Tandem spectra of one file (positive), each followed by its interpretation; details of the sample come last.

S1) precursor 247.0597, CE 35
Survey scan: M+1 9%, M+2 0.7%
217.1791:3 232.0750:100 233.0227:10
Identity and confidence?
Ion formula C13H11O5+; adduct and structure open. This scan alone may not settle the call. Much of the strong signal is not assigned to this ion. Eluted at 71.2 min.

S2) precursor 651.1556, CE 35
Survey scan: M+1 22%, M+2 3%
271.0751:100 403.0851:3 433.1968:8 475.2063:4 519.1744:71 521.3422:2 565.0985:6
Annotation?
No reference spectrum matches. Formula candidates: C21H37N2O17P2+ 0.56. If right, neutral C21H36N2O17P2, [M+H]+. Assuming C21H37N2O17P2+: fragments: 565.0985 C20H27N2O13P2+, 519.1744 C19H37O12P2+, 433.1968 C20H34O8P+. Eluted at 70.4 min.

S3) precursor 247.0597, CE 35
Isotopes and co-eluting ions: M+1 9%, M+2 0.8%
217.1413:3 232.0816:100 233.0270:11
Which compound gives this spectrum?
Ion formula C13H11O5+; adduct and structure open. This scan alone may not settle the call. Much of the strong signal is not assigned to this ion. Eluted at 71.3 min.

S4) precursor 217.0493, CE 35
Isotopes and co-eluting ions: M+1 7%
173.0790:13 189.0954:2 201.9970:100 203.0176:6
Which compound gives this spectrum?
Ion formula probably C12H9O4+. This scan alone may not settle the call. Much of the strong signal is not assigned to this ion. Eluted at 71.4 min.

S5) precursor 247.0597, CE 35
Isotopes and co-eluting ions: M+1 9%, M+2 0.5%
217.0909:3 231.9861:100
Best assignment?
Ion formula C13H11O5+; adduct and structure open. This scan alone may not settle the call. Much of the strong signal is not assigned to this ion. Eluted at 71.2 min.

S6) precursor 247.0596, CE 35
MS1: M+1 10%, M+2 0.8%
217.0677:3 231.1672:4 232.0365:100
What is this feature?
Tentatively Isopimpinellin, COc1c2ccoc2c(OC)c2oc(=O)ccc12 or a related isomer (C13H10O5, [M+H]+). This scan alone may not settle the call. Estimated probability 0.58. Eluted at 71.2 min.
Peak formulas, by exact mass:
  232.0365 = C12H8O5+•
Candidates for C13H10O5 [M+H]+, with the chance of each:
  Isopimpinellin, COc1c2ccoc2c(OC)c2oc(=O)ccc12, p=48%
  5,6-dimethoxyfuro[2,3-h]chromen-2-one, COc1c(OC)c2occc2c2oc(=O)ccc12, p=7%
  4,9-dimethoxyfuro[3,2-g]chromen-5-one, COc1c2occc2c(OC)c2c(=O)ccoc12, p=5%
  4,9-dimethoxyfuro[2,3-g]chromen-6-one, COc1c2ccc(=O)oc2c(OC)c2ccoc12, p=4%
  3,4-dimethoxyfuro[3,2-g]chromen-7-one, COc1coc2cc3oc(=O)ccc3c(OC)c12, p=4%
  other, p=32%

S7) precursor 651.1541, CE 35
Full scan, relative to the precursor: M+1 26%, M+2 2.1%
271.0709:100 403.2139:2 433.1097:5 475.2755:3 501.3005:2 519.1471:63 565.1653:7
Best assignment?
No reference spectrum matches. Formula candidates: C23H32N4O16P+ 0.13. Eluted at 71.6 min.

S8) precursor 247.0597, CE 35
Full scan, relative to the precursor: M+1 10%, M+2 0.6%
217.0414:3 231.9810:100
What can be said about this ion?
Ion formula C13H11O5+; adduct and structure open. This scan alone may not settle the call. Much of the strong signal is not assigned to this ion. Eluted at 71.1 min.

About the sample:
Listed for the study as a whole: Petroselinum crispum, blank sample
MS platform: LTQ-FT (Thermo Fisher Scientific)
Sample: treatment: cultivation shelf grown; tissue: shoot; cultivar: Paramount; organism: Petroselinum crispum
Project: LC-MS analysis of parsley
Repository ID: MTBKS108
